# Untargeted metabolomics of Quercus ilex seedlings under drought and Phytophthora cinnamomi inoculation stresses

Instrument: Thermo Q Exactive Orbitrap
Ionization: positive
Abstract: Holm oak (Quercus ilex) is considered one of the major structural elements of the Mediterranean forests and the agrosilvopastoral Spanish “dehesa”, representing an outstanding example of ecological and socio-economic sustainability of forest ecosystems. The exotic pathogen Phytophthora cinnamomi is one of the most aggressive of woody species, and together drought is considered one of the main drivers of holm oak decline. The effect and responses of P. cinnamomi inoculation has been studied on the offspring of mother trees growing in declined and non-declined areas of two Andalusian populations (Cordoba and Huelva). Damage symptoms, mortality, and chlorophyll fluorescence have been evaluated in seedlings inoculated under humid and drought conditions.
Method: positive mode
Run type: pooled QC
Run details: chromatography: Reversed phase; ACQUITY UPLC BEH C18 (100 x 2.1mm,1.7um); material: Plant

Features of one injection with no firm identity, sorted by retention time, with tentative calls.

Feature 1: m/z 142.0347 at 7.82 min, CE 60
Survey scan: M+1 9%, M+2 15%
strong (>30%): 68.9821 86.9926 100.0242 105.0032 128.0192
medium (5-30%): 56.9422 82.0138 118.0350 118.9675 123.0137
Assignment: Losses from the precursor: C2H2O to 100.0242, C2H4O2 to 82.0138.

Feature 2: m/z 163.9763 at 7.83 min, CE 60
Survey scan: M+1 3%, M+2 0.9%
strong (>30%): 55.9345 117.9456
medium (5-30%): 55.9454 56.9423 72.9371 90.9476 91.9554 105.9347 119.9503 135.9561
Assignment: Reads as inorganic or metal-containing ion. Estimated probability 0.80.

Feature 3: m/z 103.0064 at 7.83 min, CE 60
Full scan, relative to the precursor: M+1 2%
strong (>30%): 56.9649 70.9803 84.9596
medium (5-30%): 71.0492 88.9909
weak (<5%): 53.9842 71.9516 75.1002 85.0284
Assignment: Reads as inorganic or metal-containing ion. Estimated probability 0.80.

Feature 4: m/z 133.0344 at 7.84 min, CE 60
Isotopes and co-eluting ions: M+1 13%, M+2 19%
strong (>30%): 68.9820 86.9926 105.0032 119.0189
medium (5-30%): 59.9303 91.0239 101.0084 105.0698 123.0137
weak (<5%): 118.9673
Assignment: Reads as magnesium adduct ion (MgC3H9O4+). Estimated probability 0.97.

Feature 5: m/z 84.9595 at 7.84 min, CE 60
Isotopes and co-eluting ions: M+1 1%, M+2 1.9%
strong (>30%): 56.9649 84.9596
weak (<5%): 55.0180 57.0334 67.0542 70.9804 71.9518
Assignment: Reads as inorganic or metal-containing ion. Estimated probability 0.80.

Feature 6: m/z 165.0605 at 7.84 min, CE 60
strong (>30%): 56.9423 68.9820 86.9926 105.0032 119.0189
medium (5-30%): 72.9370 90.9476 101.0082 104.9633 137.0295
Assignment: Reads as magnesium adduct ion (MgC4H13O5+). Estimated probability 0.82. The spectrum may be mixed.

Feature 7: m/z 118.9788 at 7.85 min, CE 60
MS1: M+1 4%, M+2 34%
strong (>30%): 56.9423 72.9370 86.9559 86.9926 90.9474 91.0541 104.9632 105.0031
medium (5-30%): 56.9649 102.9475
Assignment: Losses from the precursor: C2H4 to 90.9474, C2H6O to 72.9370.

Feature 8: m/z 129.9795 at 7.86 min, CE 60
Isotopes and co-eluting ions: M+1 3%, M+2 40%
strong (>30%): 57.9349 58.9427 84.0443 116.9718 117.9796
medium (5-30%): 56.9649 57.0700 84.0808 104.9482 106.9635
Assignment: Reads as inorganic or metal-containing ion. Estimated probability 0.80.

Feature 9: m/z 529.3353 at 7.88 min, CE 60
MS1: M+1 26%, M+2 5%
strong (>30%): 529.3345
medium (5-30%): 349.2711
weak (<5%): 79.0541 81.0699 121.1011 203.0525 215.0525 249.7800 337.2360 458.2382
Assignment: Low-mass fragments fit 121.1011 C9H13+, 79.0541 C6H7+.

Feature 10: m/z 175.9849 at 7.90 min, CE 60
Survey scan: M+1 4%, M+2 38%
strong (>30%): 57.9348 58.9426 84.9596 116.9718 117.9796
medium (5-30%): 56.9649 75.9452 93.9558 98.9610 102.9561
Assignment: Reads as inorganic or metal-containing ion. Estimated probability 0.80.

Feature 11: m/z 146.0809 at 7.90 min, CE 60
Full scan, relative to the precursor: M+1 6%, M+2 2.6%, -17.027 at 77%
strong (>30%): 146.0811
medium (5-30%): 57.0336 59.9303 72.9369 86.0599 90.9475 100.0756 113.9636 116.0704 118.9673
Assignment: Losses from the precursor: CH2O to 116.0704, CH2O2 to 100.0756, C2H4O2 to 86.0599. Composition C6H12NO3+; not identified further.

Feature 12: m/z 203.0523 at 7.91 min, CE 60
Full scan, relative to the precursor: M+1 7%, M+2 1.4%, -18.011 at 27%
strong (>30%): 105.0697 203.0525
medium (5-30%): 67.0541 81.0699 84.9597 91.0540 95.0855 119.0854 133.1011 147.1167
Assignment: Reads as inorganic or metal-containing ion. A better scan would help confirm this. Estimated probability 0.78.

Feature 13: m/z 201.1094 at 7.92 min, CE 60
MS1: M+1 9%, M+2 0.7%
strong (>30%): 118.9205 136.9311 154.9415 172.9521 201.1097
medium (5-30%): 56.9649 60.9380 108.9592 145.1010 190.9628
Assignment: Reads as inorganic or metal-containing ion. Estimated probability 0.80.

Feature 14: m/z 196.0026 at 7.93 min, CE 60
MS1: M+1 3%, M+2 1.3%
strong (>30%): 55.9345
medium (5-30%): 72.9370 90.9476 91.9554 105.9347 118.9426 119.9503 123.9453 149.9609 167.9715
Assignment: Reads as inorganic or metal-containing ion. Estimated probability 0.80.

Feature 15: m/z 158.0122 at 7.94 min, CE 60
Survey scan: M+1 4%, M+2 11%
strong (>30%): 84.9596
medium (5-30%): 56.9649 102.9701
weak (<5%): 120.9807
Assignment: Reads as inorganic or metal-containing ion. Estimated probability 0.80.

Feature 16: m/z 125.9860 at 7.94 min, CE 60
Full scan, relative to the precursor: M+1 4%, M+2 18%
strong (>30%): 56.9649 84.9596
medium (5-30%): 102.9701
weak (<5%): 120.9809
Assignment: Reads as calcium adduct ion (CaC3H4NO2+). Estimated probability 0.65.

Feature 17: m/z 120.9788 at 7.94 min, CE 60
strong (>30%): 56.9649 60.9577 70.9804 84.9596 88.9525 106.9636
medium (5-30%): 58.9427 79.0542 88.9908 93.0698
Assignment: Reads as inorganic or metal-containing ion. Estimated probability 0.80. The spectrum may be mixed.

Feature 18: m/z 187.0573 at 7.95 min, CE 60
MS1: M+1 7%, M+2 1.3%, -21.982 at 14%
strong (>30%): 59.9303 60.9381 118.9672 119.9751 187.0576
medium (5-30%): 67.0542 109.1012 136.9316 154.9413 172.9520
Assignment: Reads as inorganic or metal-containing ion. Estimated probability 0.80.

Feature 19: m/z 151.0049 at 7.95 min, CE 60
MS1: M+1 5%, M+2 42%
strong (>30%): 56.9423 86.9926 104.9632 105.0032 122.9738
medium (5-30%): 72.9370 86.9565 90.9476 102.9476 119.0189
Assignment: Reads as inorganic or metal-containing ion. Estimated probability 0.80.

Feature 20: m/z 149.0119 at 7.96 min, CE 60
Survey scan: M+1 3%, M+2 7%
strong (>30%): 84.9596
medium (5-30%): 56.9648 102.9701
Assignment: Reads as calcium adduct ion (CaC3H9O4+). Estimated probability 0.96.

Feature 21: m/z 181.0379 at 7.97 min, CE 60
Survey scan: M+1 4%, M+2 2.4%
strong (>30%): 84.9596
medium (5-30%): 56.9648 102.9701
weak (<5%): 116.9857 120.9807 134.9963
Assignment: Reads as inorganic or metal-containing ion. Estimated probability 0.80.

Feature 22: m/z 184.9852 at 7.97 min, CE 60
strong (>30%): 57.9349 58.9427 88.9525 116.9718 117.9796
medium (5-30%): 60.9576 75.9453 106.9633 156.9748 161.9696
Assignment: Reads as inorganic or metal-containing ion. Estimated probability 0.65. The spectrum may be mixed.

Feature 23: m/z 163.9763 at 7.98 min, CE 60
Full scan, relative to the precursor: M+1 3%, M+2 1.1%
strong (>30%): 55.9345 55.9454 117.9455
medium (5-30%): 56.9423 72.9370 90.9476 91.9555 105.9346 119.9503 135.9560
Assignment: Reads as inorganic or metal-containing ion. Estimated probability 0.80.

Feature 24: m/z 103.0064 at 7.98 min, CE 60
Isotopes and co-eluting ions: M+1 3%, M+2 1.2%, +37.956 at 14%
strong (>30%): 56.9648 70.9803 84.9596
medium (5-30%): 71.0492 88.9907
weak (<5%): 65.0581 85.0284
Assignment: Reads as inorganic or metal-containing ion. Estimated probability 0.80.

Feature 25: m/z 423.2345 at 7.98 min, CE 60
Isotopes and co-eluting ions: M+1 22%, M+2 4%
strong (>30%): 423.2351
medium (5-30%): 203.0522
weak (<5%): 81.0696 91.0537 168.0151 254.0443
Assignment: Best ion formula, uncertain: C21H36NaO7+. Estimated probability 0.88.
Candidates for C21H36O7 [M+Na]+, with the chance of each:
C=C1CCC(OC2OC(CO)C(O)C(O)C2O)C2(C)CCC(C(C)(C)O)CC12 (0.07)
Liriopeoside A, CC1=CCC(O)C2(C)CCC(C(C)C)C(OC3OC(CO)C(O)C(O)C3O)C12 (0.05)
C=C1CCC(OC2OC(CO)C(O)C(O)C2O)C2(C)CCC(C(C)C)C(O)C12 (0.04)
not listed (0.84)

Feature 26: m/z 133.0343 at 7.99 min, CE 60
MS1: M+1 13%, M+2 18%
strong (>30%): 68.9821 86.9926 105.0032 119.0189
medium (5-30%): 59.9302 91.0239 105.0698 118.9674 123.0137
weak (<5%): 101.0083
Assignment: Reads as magnesium adduct ion (MgC3H9O4+). Estimated probability 0.97.

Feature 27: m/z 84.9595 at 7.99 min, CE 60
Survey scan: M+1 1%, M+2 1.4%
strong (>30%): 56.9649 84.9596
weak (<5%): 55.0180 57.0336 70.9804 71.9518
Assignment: Reads as inorganic or metal-containing ion. Estimated probability 0.80.

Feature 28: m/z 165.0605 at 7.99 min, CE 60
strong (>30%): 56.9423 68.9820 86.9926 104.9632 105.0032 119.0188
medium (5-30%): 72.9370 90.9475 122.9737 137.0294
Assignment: Reads as magnesium adduct ion (MgC4H13O5+). Estimated probability 0.82. The spectrum may be mixed.

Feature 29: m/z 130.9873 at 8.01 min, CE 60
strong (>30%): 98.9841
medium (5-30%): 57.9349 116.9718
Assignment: Reads as inorganic or metal-containing ion. Estimated probability 0.80. The spectrum may be mixed.

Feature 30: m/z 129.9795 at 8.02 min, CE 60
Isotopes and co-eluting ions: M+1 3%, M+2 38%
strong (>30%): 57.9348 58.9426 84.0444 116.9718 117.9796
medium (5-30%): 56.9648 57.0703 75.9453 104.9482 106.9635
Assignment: Reads as inorganic or metal-containing ion. Estimated probability 0.80.

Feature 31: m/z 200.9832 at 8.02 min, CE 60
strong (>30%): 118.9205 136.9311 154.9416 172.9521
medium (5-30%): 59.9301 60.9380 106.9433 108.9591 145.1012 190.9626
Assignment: Reads as inorganic or metal-containing ion. Estimated probability 0.80. The spectrum may be mixed.

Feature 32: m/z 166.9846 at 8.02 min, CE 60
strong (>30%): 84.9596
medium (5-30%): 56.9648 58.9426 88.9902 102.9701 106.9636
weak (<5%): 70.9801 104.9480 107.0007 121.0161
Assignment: Reads as inorganic or metal-containing ion. Estimated probability 0.80. The spectrum may be mixed.

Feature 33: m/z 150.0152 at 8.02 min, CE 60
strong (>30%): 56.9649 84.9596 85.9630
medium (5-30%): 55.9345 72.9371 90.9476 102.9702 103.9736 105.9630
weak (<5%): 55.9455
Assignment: Reads as inorganic or metal-containing ion. Estimated probability 0.80. The spectrum may be mixed.

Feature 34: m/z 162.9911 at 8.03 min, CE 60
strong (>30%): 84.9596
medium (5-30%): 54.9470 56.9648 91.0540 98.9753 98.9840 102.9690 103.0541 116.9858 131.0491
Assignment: Reads as inorganic or metal-containing ion. Estimated probability 0.80. The spectrum may be mixed.
